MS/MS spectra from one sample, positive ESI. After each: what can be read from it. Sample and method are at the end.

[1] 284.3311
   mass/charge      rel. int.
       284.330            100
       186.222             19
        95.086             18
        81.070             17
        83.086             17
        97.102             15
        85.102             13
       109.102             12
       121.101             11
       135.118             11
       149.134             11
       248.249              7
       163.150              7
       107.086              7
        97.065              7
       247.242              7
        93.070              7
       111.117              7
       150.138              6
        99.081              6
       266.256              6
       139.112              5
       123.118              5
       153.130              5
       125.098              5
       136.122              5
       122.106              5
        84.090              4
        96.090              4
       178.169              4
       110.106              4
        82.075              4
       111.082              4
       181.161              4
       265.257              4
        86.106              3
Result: Tentative composition C19H42N+. This scan alone may not settle the call. RT = 6.8 min

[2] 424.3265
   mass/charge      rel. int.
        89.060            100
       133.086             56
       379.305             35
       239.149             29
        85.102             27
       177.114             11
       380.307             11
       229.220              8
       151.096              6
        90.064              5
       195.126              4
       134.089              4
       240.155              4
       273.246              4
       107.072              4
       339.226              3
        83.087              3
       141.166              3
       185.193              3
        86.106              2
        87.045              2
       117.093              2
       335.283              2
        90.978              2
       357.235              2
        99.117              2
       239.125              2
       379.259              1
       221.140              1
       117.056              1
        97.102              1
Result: Tentative composition C21H46NO7+. RT = 6.8 min.
Fragment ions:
379.305 = C20H43O6+
239.149 = C10H23O6+
177.114 = C8H17O4+
151.096 = C6H15O4+
133.086 = C6H13O3+
89.060 = C4H9O2+
85.102 = C6H13+
Possible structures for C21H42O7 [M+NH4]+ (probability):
13% CCCCCCCCCCOCCOCCOCCOCCOCCOC=O (in silico)
87% something else

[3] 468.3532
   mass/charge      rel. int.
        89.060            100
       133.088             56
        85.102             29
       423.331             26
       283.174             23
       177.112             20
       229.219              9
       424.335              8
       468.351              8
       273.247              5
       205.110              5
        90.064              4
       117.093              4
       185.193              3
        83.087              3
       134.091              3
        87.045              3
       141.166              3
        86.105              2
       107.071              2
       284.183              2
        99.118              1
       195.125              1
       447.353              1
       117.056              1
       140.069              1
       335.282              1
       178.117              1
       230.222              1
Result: Tentative composition C23H50NO8+. This ion alone may not settle the call. RT = 6.8 min.
Fragment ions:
468.351 = C23H50NO8+ precursor
423.331 = C22H47O7+
283.174 = C12H27O7+
177.112 = C8H17O4+
133.088 = C6H13O3+
117.093 = C6H13O2+
89.060 = C4H9O2+
85.102 = C6H13+

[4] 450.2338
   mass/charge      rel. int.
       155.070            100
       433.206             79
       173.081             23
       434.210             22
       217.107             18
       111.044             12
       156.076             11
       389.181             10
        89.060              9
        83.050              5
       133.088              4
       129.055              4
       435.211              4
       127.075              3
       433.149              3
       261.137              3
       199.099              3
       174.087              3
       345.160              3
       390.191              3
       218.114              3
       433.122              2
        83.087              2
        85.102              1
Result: Likely 1,4,7,14,17,20-hexaoxacyclohexacosane-8,13,21,26-tetrone, O=C1CCCCC(=O)OCCOCCOC(=O)CCCCC(=O)OCCOCCO1 (C20H32O10, [M+NH4]+). Likely class: Carboxylic acids and derivatives. RT = 6.8 min.
Fragment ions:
433.206 = C20H33O10+
389.181 = C18H29O9+
217.107 = C10H17O5+
173.081 = C8H13O4+
155.070 = C8H11O3+
133.088 = C6H13O3+
111.044 = C6H7O2+
89.060 = C4H9O2+
83.050 = C5H7O+
Possible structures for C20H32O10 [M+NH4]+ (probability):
74% 1,4,7,14,17,20-hexaoxacyclohexacosane-8,13,21,26-tetrone, O=C1CCCCC(=O)OCCOCCOC(=O)CCCCC(=O)OCCOCCO1
26% something else

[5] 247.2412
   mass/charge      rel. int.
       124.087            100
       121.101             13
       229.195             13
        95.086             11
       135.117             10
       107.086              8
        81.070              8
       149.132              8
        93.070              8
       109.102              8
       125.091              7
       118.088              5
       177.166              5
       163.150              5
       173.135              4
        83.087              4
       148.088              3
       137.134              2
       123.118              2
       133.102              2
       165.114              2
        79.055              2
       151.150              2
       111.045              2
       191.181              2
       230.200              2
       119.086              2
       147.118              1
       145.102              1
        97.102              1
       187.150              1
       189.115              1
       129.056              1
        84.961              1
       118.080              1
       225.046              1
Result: Tentative composition C18H31+. This scan alone may not settle the call. Much of the strong signal is not assigned to this ion. RT = 6.9 min

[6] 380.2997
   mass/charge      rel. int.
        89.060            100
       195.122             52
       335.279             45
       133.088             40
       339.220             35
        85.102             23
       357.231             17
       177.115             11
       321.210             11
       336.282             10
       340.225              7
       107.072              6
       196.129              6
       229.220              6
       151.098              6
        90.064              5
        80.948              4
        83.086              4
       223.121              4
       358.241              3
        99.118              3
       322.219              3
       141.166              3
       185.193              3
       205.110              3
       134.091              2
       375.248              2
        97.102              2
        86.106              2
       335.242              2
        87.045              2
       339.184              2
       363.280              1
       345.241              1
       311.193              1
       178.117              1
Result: C19H42NO6+; most likely C19H38O6 as [M+NH4]+. No structure assigned. Likely class: Carboxylic acids and derivatives. This scan alone may not settle the call. RT = 6.9 min.
Fragment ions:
335.279 = C18H39O5+
195.122 = C8H19O5+
151.098 = C6H15O4+
133.088 = C6H13O3+
107.072 = C4H11O3+
89.060 = C4H9O2+
85.102 = C6H13+
Possible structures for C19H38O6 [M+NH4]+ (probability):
17% CCCCCCCCCCOCCOCCOCCOCCOC=O (in silico)
83% something else

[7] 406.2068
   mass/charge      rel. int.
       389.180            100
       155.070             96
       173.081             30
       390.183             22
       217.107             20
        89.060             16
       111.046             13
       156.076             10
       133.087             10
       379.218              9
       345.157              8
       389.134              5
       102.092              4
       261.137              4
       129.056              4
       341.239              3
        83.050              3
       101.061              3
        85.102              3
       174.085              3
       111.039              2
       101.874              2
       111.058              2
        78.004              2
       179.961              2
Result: Tentatively 1,4,7,14,17-pentaoxacyclotricosane-8,13,18,23-tetrone, O=C1CCCCC(=O)OCCOC(=O)CCCCC(=O)OCCOCCO1 or a related isomer (C18H28O9, [M+NH4]+). RT = 6.9 min.
Fragment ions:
389.180 = C18H29O9+
345.157 = C16H25O8+
217.107 = C10H17O5+
173.081 = C8H13O4+
155.070 = C8H11O3+
133.087 = C6H13O3+
111.046 = C6H7O2+
89.060 = C4H9O2+
Possible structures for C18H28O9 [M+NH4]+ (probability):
36% 1,4,7,14,17-pentaoxacyclotricosane-8,13,18,23-tetrone, O=C1CCCCC(=O)OCCOC(=O)CCCCC(=O)OCCOCCO1
64% something else

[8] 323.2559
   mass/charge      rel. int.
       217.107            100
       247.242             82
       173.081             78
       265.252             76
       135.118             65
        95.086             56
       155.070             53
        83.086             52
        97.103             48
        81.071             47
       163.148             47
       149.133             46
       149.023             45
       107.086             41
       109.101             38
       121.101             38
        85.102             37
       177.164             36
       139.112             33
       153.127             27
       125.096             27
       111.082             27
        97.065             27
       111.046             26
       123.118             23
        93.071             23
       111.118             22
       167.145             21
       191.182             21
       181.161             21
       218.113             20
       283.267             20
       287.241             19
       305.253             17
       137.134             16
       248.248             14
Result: Tentative composition C20H35O3+. RT = 6.8 min.
Fragment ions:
265.252 = C18H33O+
247.242 = C18H31+
191.182 = C14H23+
177.164 = C13H21+
167.145 = C11H19O+
163.148 = C12H19+
155.070 = C8H11O3+
153.127 = C10H17O+
149.133 = C11H17+
139.112 = C9H15O+
137.134 = C10H17+
135.118 = C10H15+
125.096 = C8H13O+
123.118 = C9H15+
121.101 = C9H13+
111.118 = C8H15+
111.082 = C7H11O+
111.046 = C6H7O2+
109.101 = C8H13+
107.086 = C8H11+
97.103 = C7H13+
97.065 = C6H9O+
95.086 = C7H11+
93.071 = C7H9+
85.102 = C6H13+
83.086 = C6H11+
81.071 = C6H9+

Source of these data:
MS platform: Q Exactive
Study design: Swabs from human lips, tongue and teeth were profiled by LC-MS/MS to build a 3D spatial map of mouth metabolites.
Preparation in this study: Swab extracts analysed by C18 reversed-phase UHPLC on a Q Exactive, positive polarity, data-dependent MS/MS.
Method: C18 RP-UHPLC, Q Exactive, positive mode
Run type: standard
Study: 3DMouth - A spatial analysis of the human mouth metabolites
Tags: Human, Swab, Mouth, Teeth
Accession: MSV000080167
